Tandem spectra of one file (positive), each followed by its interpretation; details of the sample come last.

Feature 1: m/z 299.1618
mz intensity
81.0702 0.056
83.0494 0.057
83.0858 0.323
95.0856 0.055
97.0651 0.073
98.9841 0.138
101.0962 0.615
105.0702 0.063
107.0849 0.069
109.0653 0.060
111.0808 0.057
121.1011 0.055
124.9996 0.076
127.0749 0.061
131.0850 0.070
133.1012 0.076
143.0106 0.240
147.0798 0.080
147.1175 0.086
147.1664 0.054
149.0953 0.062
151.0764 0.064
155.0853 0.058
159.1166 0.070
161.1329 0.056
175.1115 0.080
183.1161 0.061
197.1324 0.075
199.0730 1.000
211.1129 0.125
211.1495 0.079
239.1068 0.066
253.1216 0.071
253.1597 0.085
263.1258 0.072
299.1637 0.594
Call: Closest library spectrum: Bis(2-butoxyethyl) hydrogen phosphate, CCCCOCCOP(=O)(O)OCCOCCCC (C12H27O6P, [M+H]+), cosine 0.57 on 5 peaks; too weak to name it. Formula candidates: C12H28O6P+ (score 0.45, explains 73%). Small ions: 161.1329 C12H17+, 159.1166 C12H15+, 147.1175 C11H15+, 133.1012 C10H13+, 131.0850 C10H11+, 121.1011 C9H13+, 111.0808 C7H11O+, 109.0653 C7H9O+, 107.0849 C8H11+, 105.0702 C8H9+, 101.0962 C6H13O+, 97.0651 C6H9O+, 95.0856 C7H11+, 83.0858 C6H11+, 83.0494 C5H7O+, 81.0702 C6H9+. It comes off at 6.2 min.

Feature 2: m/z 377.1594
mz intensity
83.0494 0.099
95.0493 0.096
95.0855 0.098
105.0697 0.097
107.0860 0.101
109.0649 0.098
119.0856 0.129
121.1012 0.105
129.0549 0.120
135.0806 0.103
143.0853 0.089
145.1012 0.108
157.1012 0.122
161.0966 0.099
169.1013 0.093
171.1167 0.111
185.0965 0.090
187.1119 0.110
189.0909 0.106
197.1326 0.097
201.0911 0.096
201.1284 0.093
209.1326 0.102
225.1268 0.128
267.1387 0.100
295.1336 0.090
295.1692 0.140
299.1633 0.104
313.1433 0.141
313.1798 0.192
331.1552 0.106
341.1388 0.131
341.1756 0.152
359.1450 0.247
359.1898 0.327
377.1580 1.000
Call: Tentative composition C20H25O7+. Class: Prenol lipids. (p = 0.85). It comes off at 6.2 min.
Peak formulas, by exact mass: 83.0494: C5H7O+ | 95.0493: C6H7O+ | 95.0855: C7H11+ | 105.0697: C8H9+ | 107.0860: C8H11+ | 109.0649: C7H9O+ | 119.0856: C9H11+ | 121.1012: C9H13+ | 129.0549: C6H9O3+ | 135.0806: C9H11O+ | 143.0853: C11H11+ | 145.1012: C11H13+ | 157.1012: C12H13+ | 161.0966: C11H13O+ | 169.1013: C13H13+ | 171.1167: C13H15+ | 185.0965: C13H13O+ | 187.1119: C13H15O+ | 189.0909: C12H13O2+ | 197.1326: C15H17+ | 201.0911: C13H13O2+ | 201.1284: C14H17O+ | 209.1326: C16H17+ | 225.1268: C16H17O+ | 267.1387: C18H19O2+ | 295.1336: C19H19O3+ | 299.1633: C19H23O3+ | 313.1433: C19H21O4+ | 331.1552: C19H23O5+ | 341.1388: C20H21O5+ | 377.1580: precursor

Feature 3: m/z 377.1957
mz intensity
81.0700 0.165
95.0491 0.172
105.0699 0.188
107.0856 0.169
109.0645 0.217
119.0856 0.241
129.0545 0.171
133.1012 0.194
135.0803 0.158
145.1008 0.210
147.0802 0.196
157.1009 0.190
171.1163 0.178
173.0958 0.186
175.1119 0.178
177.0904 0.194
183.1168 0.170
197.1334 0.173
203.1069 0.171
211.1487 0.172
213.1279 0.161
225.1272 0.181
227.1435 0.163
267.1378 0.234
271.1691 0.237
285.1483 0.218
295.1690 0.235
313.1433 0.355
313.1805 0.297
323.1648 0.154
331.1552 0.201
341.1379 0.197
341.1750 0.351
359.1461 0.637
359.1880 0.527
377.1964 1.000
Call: C21H29O6+; most likely C21H28O6 as [M+H]+. No structure assigned. (p = 0.83). It comes off at 6.2 min.
Peak formulas, by exact mass: 81.0700: C6H9+ | 95.0491: C6H7O+ | 105.0699: C8H9+ | 107.0856: C8H11+ | 109.0645: C7H9O+ | 119.0856: C9H11+ | 129.0545: C6H9O3+ | 133.1012: C10H13+ | 135.0803: C9H11O+ | 145.1008: C11H13+ | 147.0802: C10H11O+ | 157.1009: C12H13+ | 171.1163: C13H15+ | 173.0958: C12H13O+ | 175.1119: C12H15O+ | 177.0904: C11H13O2+ | 183.1168: C14H15+ | 197.1334: C15H17+ | 203.1069: C13H15O2+ | 211.1487: C16H19+ | 213.1279: C15H17O+ | 225.1272: C16H17O+ | 227.1435: C16H19O+ | 267.1378: C18H19O2+ | 271.1691: C18H23O2+ | 285.1483: C18H21O3+ | 295.1690: C20H23O2+ | 313.1433: C19H21O4+ | 313.1805: C20H25O3+ | 323.1648: C21H23O3+ | 331.1552: C19H23O5+ | 341.1750: C21H25O4+ | 377.1964: precursor

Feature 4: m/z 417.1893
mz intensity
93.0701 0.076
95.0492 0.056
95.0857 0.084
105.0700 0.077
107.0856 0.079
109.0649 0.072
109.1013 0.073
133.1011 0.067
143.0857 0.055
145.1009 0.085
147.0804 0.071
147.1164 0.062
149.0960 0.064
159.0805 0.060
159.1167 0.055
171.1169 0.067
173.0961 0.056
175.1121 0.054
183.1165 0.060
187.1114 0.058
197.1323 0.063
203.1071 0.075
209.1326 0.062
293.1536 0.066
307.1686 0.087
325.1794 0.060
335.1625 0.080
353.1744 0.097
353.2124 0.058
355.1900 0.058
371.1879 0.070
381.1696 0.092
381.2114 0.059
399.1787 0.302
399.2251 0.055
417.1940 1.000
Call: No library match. Formula candidates: C23H29O7+ (score 0.79, explains 91%); C22H26N4NaO3+ (score 0.16, explains 95%). If right, neutral C23H28O7, [M+H]+. If C23H29O7+: fragment formulas: 399.1787 C23H27O6+, 381.1696 C23H25O5+, 355.1900 C22H27O4+, 353.1744 C22H25O4+, 325.1794 C21H25O3+, 307.1686 C21H23O2+, 293.1536 C20H21O2+, 209.1326 C16H17+, 203.1071 C13H15O2+, 197.1323 C15H17+, 187.1114 C13H15O+, 183.1165 C14H15+, 175.1121 C12H15O+, 173.0961 C12H13O+, 171.1169 C13H15+, 159.1167 C12H15+, 159.0805 C11H11O+, 149.0960 C10H13O+, 147.1164 C11H15+, 147.0804 C10H11O+, 145.1009 C11H13+, 143.0857 C11H11+, 133.1011 C10H13+, 109.1013 C8H13+, 109.0649 C7H9O+, 107.0856 C8H11+, 105.0700 C8H9+, 95.0857 C7H11+, 95.0492 C6H7O+, 93.0701 C7H9+. Precursor loses H2O to 399.1787, 2 H2O to 381.1696, CH2O2 + H2O to 353.1744. It comes off at 6.3 min.

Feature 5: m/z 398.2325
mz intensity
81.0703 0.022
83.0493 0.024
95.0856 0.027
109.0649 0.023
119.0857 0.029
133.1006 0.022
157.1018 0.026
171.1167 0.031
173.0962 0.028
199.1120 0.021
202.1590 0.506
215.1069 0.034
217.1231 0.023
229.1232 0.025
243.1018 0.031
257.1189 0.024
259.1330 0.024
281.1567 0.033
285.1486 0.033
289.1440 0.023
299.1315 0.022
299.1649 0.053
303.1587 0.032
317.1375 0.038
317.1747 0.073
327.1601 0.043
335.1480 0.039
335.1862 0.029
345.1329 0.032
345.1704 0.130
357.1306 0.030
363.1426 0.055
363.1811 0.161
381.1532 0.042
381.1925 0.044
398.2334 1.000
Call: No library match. No confident formula. Small ions: 171.1167 C13H15+, 157.1018 C12H13+, 119.0857 C9H11+, 95.0856 C7H11+. It comes off at 6.3 min.

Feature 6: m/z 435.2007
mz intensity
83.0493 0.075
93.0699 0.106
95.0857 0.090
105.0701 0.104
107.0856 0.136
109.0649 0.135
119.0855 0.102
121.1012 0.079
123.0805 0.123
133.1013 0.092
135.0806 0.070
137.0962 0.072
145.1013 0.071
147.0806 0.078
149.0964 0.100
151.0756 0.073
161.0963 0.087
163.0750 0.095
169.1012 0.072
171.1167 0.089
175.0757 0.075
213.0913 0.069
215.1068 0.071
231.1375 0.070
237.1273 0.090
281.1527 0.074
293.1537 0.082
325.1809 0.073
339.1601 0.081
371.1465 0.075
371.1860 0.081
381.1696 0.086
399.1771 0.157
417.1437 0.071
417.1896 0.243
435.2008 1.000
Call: Tentative composition C23H31O8+. (p = 0.81). It comes off at 6.3 min.
Peak formulas, by exact mass: 83.0493: C5H7O+ | 93.0699: C7H9+ | 95.0857: C7H11+ | 105.0701: C8H9+ | 107.0856: C8H11+ | 109.0649: C7H9O+ | 119.0855: C9H11+ | 121.1012: C9H13+ | 123.0805: C8H11O+ | 133.1013: C10H13+ | 135.0806: C9H11O+ | 137.0962: C9H13O+ | 145.1013: C11H13+ | 147.0806: C10H11O+ | 149.0964: C10H13O+ | 151.0756: C9H11O2+ | 161.0963: C11H13O+ | 163.0750: C10H11O2+ | 169.1012: C13H13+ | 171.1167: C13H15+ | 175.0757: C11H11O2+ | 213.0913: C14H13O2+ | 215.1068: C14H15O2+ | 231.1375: C15H19O2+ | 237.1273: C17H17O+ | 281.1527: C19H21O2+ | 293.1537: C20H21O2+ | 325.1809: C21H25O3+ | 339.1601: C21H23O4+ | 371.1860: C22H27O5+ | 381.1696: C23H25O5+ | 417.1896: C23H29O7+ | 435.2008: precursor

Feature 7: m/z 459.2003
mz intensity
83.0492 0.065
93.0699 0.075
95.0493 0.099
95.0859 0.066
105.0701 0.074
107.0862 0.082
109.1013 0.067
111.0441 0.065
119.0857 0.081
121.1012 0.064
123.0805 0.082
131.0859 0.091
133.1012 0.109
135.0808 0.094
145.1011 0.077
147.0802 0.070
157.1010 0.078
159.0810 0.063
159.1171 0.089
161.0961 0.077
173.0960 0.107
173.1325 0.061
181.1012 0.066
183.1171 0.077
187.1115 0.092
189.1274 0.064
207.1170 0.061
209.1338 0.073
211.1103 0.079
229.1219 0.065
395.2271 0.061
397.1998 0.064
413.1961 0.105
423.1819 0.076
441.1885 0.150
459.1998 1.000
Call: Tentative composition C25H31O8+. (p = 0.78). It comes off at 6.3 min.
Peak formulas, by exact mass: 83.0492: C5H7O+ | 93.0699: C7H9+ | 95.0493: C6H7O+ | 95.0859: C7H11+ | 105.0701: C8H9+ | 107.0862: C8H11+ | 109.1013: C8H13+ | 111.0441: C6H7O2+ | 119.0857: C9H11+ | 121.1012: C9H13+ | 123.0805: C8H11O+ | 131.0859: C10H11+ | 133.1012: C10H13+ | 135.0808: C9H11O+ | 145.1011: C11H13+ | 147.0802: C10H11O+ | 157.1010: C12H13+ | 159.0810: C11H11O+ | 159.1171: C12H15+ | 161.0961: C11H13O+ | 173.0960: C12H13O+ | 173.1325: C13H17+ | 181.1012: C14H13+ | 183.1171: C14H15+ | 187.1115: C13H15O+ | 189.1274: C13H17O+ | 207.1170: C16H15+ | 229.1219: C15H17O2+ | 397.1998: C24H29O5+ | 413.1961: C24H29O6+ | 423.1819: C25H27O6+ | 459.1998: precursor

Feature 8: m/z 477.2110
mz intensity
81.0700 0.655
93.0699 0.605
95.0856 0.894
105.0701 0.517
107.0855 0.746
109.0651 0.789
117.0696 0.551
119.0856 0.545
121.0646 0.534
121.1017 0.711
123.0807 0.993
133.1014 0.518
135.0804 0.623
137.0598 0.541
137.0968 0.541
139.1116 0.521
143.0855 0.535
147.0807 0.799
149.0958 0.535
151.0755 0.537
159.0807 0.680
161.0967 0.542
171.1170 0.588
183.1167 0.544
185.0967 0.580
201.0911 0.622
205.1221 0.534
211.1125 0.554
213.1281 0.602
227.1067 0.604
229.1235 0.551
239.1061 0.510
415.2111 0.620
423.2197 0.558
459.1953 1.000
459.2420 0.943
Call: Tentative composition C25H33O9+. (p = 0.64). It comes off at 6.3 min.
Peak formulas, by exact mass: 81.0700: C6H9+ | 93.0699: C7H9+ | 95.0856: C7H11+ | 105.0701: C8H9+ | 107.0855: C8H11+ | 109.0651: C7H9O+ | 117.0696: C9H9+ | 119.0856: C9H11+ | 121.0646: C8H9O+ | 121.1017: C9H13+ | 123.0807: C8H11O+ | 133.1014: C10H13+ | 135.0804: C9H11O+ | 137.0598: C8H9O2+ | 137.0968: C9H13O+ | 139.1116: C9H15O+ | 143.0855: C11H11+ | 147.0807: C10H11O+ | 149.0958: C10H13O+ | 151.0755: C9H11O2+ | 159.0807: C11H11O+ | 161.0967: C11H13O+ | 171.1170: C13H15+ | 183.1167: C14H15+ | 185.0967: C13H13O+ | 201.0911: C13H13O2+ | 205.1221: C13H17O2+ | 211.1125: C15H15O+ | 213.1281: C15H17O+ | 227.1067: C15H15O2+ | 239.1061: C16H15O2+ | 415.2111: C24H31O6+

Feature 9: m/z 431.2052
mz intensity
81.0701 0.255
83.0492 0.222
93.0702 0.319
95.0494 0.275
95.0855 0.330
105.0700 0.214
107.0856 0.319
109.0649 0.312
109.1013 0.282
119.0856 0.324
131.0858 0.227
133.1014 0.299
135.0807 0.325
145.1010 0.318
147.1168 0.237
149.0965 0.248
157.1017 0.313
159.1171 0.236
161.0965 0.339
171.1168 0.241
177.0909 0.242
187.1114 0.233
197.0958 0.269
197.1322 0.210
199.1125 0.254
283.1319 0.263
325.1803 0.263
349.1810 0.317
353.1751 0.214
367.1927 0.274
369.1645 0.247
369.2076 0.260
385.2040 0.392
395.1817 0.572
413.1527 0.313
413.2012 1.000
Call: C24H31O7+; most likely C24H30O7 as [M+H]+. No structure assigned. A better scan would help confirm this. (p = 0.74). It comes off at 6.4 min.
Possible structures for C24H30O7 [M+H]+ (probability): Terretonin C, C=C1CC2(O)C3(C)CCC(=O)C(C)(C)C3=C(O)C(=O)C2(C)C2C(=O)OC(C)C(=O)C12C 16% | CC1OC2OC(=O)C3(C)CC4=C(CO)C5=C(CCC4(C)C(C1=O)C23)C(C)(C)OC(=O)C5 5% | CC1OC2OC(=O)C3(C)CC4C(C)C5=CC(=O)OC(C)(C)C5=CC(O)C4(C)C(C1=O)C23 (in silico) 3% | C=C1CC2C3(C)C(=C(O)C(=O)C2(C)C2C(=O)OC(C)C(=O)C12C)C(C)(C)C(=O)CC3O (in silico) 3% | something else 73%
Peak formulas, by exact mass: 81.0701: C6H9+ | 83.0492: C5H7O+ | 93.0702: C7H9+ | 95.0494: C6H7O+ | 95.0855: C7H11+ | 105.0700: C8H9+ | 107.0856: C8H11+ | 109.0649: C7H9O+ | 109.1013: C8H13+ | 119.0856: C9H11+ | 131.0858: C10H11+ | 133.1014: C10H13+ | 135.0807: C9H11O+ | 145.1010: C11H13+ | 147.1168: C11H15+ | 149.0965: C10H13O+ | 157.1017: C12H13+ | 159.1171: C12H15+ | 161.0965: C11H13O+ | 171.1168: C13H15+ | 177.0909: C11H13O2+ | 187.1114: C13H15O+ | 197.0958: C14H13O+ | 197.1322: C15H17+ | 199.1125: C14H15O+ | 283.1319: C18H19O3+ | 325.1803: C21H25O3+ | 349.1810: C23H25O3+ | 353.1751: C22H25O4+ | 369.2076: C23H29O4+

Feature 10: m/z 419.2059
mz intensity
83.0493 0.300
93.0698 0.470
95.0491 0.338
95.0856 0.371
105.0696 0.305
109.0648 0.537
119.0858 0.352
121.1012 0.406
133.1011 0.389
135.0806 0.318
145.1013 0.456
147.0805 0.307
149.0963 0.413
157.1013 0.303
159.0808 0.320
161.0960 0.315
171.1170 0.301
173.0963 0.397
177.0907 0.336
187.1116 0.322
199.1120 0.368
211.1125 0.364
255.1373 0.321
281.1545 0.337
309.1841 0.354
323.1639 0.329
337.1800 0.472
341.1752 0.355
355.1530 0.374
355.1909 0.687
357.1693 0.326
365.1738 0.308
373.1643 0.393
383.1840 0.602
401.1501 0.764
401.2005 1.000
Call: Tentative composition C23H31O7+. (p = 0.82). It comes off at 6.4 min.
Peak formulas, by exact mass: 83.0493: C5H7O+ | 93.0698: C7H9+ | 95.0491: C6H7O+ | 95.0856: C7H11+ | 105.0696: C8H9+ | 109.0648: C7H9O+ | 119.0858: C9H11+ | 121.1012: C9H13+ | 133.1011: C10H13+ | 135.0806: C9H11O+ | 145.1013: C11H13+ | 147.0805: C10H11O+ | 149.0963: C10H13O+ | 157.1013: C12H13+ | 159.0808: C11H11O+ | 161.0960: C11H13O+ | 171.1170: C13H15+ | 173.0963: C12H13O+ | 177.0907: C11H13O2+ | 187.1116: C13H15O+ | 199.1120: C14H15O+ | 211.1125: C15H15O+ | 255.1373: C17H19O2+ | 281.1545: C19H21O2+ | 309.1841: C21H25O2+ | 323.1639: C21H23O3+ | 337.1800: C22H25O3+ | 341.1752: C21H25O4+ | 355.1530: C21H23O5+ | 355.1909: C22H27O4+ | 357.1693: C21H25O5+ | 365.1738: C23H25O4+ | 373.1643: C21H25O6+ | 383.1840: C23H27O5+

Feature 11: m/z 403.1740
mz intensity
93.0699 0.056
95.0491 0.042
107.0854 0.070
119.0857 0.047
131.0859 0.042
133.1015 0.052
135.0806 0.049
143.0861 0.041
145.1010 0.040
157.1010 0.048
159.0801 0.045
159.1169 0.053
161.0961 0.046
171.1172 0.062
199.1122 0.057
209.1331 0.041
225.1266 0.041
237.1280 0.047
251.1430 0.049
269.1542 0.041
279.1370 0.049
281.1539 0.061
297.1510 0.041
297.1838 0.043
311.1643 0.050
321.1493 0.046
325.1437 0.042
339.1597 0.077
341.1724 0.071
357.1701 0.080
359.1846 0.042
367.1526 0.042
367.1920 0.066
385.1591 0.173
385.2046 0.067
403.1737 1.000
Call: Tentative composition C22H27O7+. (p = 0.79). It comes off at 6.4 min.
Peak formulas, by exact mass: 93.0699: C7H9+ | 95.0491: C6H7O+ | 107.0854: C8H11+ | 119.0857: C9H11+ | 131.0859: C10H11+ | 133.1015: C10H13+ | 135.0806: C9H11O+ | 143.0861: C11H11+ | 145.1010: C11H13+ | 157.1010: C12H13+ | 159.0801: C11H11O+ | 159.1169: C12H15+ | 161.0961: C11H13O+ | 171.1172: C13H15+ | 199.1122: C14H15O+ | 209.1331: C16H17+ | 225.1266: C16H17O+ | 237.1280: C17H17O+ | 251.1430: C18H19O+ | 269.1542: C18H21O2+ | 279.1370: C19H19O2+ | 281.1539: C19H21O2+ | 297.1838: C20H25O2+ | 311.1643: C20H23O3+ | 321.1493: C21H21O3+ | 325.1437: C20H21O4+ | 339.1597: C21H23O4+ | 357.1701: C21H25O5+ | 359.1846: C21H27O5+ | 367.1526: C22H23O5+ | 403.1737: precursor

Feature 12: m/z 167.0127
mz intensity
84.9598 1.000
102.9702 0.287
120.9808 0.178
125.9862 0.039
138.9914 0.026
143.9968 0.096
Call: Likely inorganic or metal-containing ion. (p = 0.80). It comes off at 6.4 min.

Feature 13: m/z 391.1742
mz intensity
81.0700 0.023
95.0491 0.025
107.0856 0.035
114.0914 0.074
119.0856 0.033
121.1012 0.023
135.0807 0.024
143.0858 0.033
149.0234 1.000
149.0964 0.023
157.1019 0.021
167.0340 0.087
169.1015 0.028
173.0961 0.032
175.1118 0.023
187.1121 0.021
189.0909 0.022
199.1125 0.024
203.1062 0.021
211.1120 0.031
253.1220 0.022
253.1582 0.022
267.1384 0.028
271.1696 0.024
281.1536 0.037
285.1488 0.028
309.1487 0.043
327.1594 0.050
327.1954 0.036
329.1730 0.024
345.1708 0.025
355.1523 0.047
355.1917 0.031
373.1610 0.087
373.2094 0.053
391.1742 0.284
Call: C21H27O7+; most likely C21H26O7 as [M+H]+. No structure assigned. (p = 0.79). It comes off at 6.4 min.
Peak formulas, by exact mass: 149.0234: C8H5O3+ | 167.0340: C8H7O4+ | 309.1487: C20H21O3+ | 327.1594: C20H23O4+ | 391.1742: precursor

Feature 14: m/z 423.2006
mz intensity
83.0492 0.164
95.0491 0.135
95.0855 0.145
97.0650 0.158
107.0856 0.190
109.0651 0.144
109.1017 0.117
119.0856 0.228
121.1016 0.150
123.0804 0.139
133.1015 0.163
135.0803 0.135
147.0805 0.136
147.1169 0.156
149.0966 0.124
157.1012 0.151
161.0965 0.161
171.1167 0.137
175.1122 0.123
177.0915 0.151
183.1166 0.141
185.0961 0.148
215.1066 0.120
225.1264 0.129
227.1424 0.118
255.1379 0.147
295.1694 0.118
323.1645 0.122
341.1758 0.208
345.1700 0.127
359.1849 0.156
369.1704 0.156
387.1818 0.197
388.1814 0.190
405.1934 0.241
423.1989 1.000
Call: Tentative composition C22H31O8+. (p = 0.80). It comes off at 6.4 min.
Peak formulas, by exact mass: 83.0492: C5H7O+ | 95.0491: C6H7O+ | 95.0855: C7H11+ | 97.0650: C6H9O+ | 107.0856: C8H11+ | 109.0651: C7H9O+ | 109.1017: C8H13+ | 119.0856: C9H11+ | 121.1016: C9H13+ | 123.0804: C8H11O+ | 133.1015: C10H13+ | 135.0803: C9H11O+ | 147.0805: C10H11O+ | 147.1169: C11H15+ | 149.0966: C10H13O+ | 157.1012: C12H13+ | 161.0965: C11H13O+ | 171.1167: C13H15+ | 175.1122: C12H15O+ | 177.0915: C11H13O2+ | 183.1166: C14H15+ | 185.0961: C13H13O+ | 215.1066: C14H15O2+ | 227.1424: C16H19O+ | 255.1379: C17H19O2+ | 295.1694: C20H23O2+ | 323.1645: C21H23O3+ | 341.1758: C21H25O4+ | 345.1700: C20H25O5+ | 359.1849: C21H27O5+ | 369.1704: C22H25O5+ | 387.1818: C22H27O6+ | 423.1989: precursor

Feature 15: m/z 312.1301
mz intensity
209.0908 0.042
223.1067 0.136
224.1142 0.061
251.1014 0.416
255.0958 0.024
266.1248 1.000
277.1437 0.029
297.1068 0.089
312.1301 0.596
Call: Tentative composition C12H18N5O5+. (p = 0.69). It comes off at 6.4 min.
Peak formulas, by exact mass: 223.1067: C9H13N5O2+• | 224.1142: C9H14N5O2+ | 251.1014: C10H13N5O3+• | 266.1248: C11H16N5O3+ | 312.1301: precursor

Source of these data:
Source given for the study: environmental samples
Instrument: Q Exactive
Preparation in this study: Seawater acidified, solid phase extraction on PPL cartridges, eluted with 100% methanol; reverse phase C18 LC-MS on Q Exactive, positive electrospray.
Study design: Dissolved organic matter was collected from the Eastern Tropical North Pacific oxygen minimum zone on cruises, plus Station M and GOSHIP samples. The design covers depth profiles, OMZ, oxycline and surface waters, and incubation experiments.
Extract: solid phase extraction (PPL), methanol
Material: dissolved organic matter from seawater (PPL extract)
Setting: oxycline
Method: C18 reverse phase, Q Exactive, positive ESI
Dataset: Lab ETNP 2017 and 2018
